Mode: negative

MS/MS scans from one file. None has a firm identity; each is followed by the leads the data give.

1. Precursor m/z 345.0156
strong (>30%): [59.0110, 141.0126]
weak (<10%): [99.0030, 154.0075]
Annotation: Probably not a sample metabolite as such: salt cluster ion, C8H13O9Na4-. Estimated probability 0.91.

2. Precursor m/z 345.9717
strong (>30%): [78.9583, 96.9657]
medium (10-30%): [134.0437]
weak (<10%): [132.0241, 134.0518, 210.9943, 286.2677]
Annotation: Reads as inorganic or metal-containing ion. Estimated probability 0.80.

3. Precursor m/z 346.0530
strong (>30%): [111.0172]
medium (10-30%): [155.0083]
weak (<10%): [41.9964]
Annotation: Candidate ion formulas, none certain: C12H16N3O5S2- (81% of fragment height).
